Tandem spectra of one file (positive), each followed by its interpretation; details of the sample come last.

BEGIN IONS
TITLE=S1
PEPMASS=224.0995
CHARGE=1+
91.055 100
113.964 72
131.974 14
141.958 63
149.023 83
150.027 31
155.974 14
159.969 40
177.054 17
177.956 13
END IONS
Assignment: Ion formula C12H15O4+; adduct and structure open. The selected precursor is its M+1 isotope peak. RT = 264 s

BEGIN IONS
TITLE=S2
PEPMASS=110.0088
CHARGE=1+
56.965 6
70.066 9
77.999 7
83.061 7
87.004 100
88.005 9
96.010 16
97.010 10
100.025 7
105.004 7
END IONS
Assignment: Likely magnesium adduct ion: MgC3H4NO2+. RT = 252 s

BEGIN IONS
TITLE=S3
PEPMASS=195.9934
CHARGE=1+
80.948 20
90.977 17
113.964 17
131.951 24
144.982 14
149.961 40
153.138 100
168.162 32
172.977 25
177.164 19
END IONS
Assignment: Likely inorganic or metal-containing ion. RT = 246 s

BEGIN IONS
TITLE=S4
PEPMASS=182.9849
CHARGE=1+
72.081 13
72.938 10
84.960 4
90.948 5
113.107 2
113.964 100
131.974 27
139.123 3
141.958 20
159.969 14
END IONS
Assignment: Likely inorganic or metal-containing ion. RT = 228 s

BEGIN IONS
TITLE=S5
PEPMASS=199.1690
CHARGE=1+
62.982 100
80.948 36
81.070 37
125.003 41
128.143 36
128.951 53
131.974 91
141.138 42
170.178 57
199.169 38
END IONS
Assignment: Likely formula C12H22O2 ([M+H]+, ion C12H23O2+). Some main peaks are unassigned, so the spectrum may be mixed. RT = 258 s

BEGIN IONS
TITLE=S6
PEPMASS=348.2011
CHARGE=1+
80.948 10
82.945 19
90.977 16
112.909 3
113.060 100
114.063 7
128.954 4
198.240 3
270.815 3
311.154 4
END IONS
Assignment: [M+NH4]+ of C16H26O7; best candidate, uncertain: Tetraethylene glycol dimethacrylate, C=C(C)C(=O)OCCOCCOCCOCCOC(=O)C(=C)C. RT = 257 s.
Ranked candidates for C16H26O7 [M+NH4]+: 0.65 Tetraethylene glycol dimethacrylate, C=C(C)C(=O)OCCOCCOCCOCCOC(=O)C(=C)C; 0.35 not listed
Annotated peaks: 113.060: C6H9O2+

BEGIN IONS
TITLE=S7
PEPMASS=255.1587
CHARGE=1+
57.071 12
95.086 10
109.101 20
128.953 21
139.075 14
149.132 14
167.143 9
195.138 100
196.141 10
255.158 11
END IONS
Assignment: Likely formula C14H22O4 ([M+H]+, ion C14H23O4+). RT = 252 s.
Annotated peaks: 255.158: precursor; 195.138: C12H19O2+ (C2H4O2 lost); 167.143: C11H19O+ (C3H4O3 lost); 149.132: C11H17+; 139.075: C8H11O2+; 109.101: C8H13+; 95.086: C7H11+; 57.071: C4H9+

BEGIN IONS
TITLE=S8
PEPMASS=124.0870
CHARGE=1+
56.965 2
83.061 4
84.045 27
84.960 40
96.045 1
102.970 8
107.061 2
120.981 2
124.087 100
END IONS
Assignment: Ion formula probably C6H10N3+. The call may need more than this one scan. RT = 238 s

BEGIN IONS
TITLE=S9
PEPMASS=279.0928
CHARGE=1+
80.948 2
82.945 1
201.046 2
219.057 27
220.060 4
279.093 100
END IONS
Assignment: Ion formula probably C18H16OP+. RT = 250 s

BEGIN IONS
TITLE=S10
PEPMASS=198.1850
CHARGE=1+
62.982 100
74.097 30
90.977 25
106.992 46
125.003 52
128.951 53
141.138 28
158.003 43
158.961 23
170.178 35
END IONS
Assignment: Ion formula C12H24NO+; adduct and structure open. This scan alone may not settle the call. Some main peaks are unassigned, so the spectrum may be mixed. RT = 229 s

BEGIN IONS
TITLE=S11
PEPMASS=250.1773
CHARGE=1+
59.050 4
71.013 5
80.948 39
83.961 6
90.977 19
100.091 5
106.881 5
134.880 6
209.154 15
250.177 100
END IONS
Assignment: Ion formula C13H25NNaO2+; adduct and structure open. Another ion of the same compound would help confirm this. RT = 267 s

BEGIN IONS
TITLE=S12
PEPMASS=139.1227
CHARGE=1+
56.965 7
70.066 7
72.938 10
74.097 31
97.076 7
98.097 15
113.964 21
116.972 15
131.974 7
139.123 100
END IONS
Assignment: Ion formula probably C8H15N2+. The call may need more than this one scan. RT = 259 s

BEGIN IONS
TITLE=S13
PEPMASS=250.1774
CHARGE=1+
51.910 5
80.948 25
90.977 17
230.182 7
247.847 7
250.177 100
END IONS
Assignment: Ion formula C13H25NNaO2+; adduct and structure open. Another ion of the same compound would help confirm this. RT = 236 s

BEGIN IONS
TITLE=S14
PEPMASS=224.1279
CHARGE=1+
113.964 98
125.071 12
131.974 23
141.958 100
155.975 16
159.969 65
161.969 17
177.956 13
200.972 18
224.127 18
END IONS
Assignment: Ion formula probably C12H18NO3+. The call may need more than this one scan. Some main peaks are unassigned, so the spectrum may be mixed. RT = 270 s

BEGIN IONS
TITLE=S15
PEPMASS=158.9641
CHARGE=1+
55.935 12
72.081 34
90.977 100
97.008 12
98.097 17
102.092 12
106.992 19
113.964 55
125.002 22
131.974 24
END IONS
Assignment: Likely inorganic or metal-containing ion. This scan alone may not settle the call. RT = 241 s

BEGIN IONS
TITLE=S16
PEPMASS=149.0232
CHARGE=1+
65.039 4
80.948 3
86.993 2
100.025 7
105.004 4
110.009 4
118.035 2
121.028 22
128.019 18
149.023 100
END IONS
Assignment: Ion formula C8H5O3+; adduct and structure open. RT = 262 s

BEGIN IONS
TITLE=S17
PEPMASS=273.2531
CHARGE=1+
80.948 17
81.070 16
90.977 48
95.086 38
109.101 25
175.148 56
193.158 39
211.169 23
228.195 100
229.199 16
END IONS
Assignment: Precursor loses C2H7N to 228.195. RT = 245 s

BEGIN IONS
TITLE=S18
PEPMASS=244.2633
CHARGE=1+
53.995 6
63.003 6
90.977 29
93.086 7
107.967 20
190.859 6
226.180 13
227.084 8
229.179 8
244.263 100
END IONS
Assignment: Ion formula C15H34NO+; adduct and structure open. This scan alone may not settle the call. RT = 267 s

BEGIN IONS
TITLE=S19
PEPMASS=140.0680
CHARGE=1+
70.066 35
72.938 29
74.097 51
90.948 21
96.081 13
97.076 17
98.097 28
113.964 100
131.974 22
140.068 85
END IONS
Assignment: Unassigned. RT = 244 s

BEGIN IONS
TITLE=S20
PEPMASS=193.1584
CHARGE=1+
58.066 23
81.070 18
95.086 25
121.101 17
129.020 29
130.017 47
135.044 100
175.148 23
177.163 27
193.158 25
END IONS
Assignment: Ion formula C13H21O+; adduct and structure open. Possibly formed in the source. Some main peaks are unassigned, so the spectrum may be mixed. RT = 243 s

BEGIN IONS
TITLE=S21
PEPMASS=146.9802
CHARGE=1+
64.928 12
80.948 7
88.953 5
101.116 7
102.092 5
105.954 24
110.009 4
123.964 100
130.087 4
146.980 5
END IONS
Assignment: Likely inorganic or metal-containing ion. RT = 254 s

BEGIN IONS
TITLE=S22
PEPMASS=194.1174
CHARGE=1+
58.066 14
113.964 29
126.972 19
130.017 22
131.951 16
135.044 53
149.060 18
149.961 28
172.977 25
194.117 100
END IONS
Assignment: Ion formula C11H16NO2+; adduct and structure open. This scan alone may not settle the call. RT = 267 s

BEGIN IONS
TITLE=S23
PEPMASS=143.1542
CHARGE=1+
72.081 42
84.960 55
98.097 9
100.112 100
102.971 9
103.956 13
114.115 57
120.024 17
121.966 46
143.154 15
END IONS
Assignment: Likely formula C8H18N2 ([M+H]+, ion C8H19N2+). RT = 236 s.
Annotated peaks: 143.154: precursor; 100.112: C6H14N+ (C2H5N lost); 98.097: C6H12N+ (C2H7N lost); 72.081: C4H10N+ (C4H9N lost)

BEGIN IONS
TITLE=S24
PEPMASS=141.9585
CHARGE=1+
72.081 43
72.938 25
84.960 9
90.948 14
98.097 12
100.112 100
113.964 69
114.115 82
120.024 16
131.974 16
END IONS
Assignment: Likely inorganic or metal-containing ion. RT = 243 s

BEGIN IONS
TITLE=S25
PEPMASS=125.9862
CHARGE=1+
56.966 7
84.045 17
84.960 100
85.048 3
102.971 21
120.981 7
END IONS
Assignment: Likely calcium adduct ion: CaC3H4NO2+. RT = 229 s

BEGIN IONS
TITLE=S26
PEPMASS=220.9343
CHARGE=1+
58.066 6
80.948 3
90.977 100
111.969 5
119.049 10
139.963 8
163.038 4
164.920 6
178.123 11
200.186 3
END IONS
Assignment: Likely inorganic or metal-containing ion. RT = 249 s

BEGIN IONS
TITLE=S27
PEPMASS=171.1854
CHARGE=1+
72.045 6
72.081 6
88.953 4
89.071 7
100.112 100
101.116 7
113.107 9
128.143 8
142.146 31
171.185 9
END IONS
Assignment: Likely formula C10H22N2 ([M+H]+, ion C10H23N2+). RT = 255 s.
Ranked candidates for C10H22N2 [M+H]+: 0.17 N,N,N',N'-tetraethylethene-1,2-diamine, CCN(C=CN(CC)CC)CC; 0.83 not listed
Annotated peaks: 171.185: precursor; 128.143: C8H18N+ (C2H5N lost); 113.107: C6H13N2+ (C4H10 lost); 100.112: C6H14N+ (C4H9N lost); 72.081: C4H10N+ (C6H13N lost)

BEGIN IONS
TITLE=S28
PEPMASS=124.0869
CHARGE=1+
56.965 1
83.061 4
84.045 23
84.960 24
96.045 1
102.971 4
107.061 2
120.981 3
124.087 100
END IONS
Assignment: Ion formula probably C6H10N3+. The call may need more than this one scan. RT = 269 s

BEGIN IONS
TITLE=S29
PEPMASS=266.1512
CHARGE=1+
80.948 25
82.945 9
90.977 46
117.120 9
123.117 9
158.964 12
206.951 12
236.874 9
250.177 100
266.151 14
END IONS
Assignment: Ion formula probably C13H25KNO2+. Another ion of the same compound would help confirm this. Some main peaks are unassigned, so the spectrum may be mixed. RT = 251 s

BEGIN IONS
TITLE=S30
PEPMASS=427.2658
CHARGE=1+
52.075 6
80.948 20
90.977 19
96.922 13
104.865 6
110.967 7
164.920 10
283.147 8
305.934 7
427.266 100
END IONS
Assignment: Ion formula C21H40NaO7+; adduct and structure open. Another ion of the same compound would help confirm this. RT = 245 s

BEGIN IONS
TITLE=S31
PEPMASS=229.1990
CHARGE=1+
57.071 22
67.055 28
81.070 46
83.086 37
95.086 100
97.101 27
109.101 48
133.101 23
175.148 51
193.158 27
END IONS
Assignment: Ion formula C13H26NO2+; adduct and structure open. The selected precursor is its M+1 isotope peak. RT = 256 s

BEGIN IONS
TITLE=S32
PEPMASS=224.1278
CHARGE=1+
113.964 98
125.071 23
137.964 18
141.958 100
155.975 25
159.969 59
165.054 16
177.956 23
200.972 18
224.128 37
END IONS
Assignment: Ion formula probably C12H18NO3+. This scan alone may not settle the call. Some main peaks are unassigned, so the spectrum may be mixed. RT = 246 s

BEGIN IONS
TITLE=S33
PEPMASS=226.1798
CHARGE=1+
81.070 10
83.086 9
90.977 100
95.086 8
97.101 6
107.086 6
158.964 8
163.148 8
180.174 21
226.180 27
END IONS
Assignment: Ion formula probably C13H24NO2+. Some main peaks are unassigned, so the spectrum may be mixed. RT = 229 s

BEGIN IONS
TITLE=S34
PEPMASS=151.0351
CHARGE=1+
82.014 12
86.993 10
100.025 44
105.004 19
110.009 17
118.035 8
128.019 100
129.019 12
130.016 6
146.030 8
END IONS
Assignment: Likely magnesium adduct ion: MgC5H7N2O2+. RT = 232 s

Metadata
Species: Homo sapiens
MS platform: Q Exactive
This injection: material: blood plasma
Dataset: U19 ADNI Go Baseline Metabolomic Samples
Tags: plasma
Accession: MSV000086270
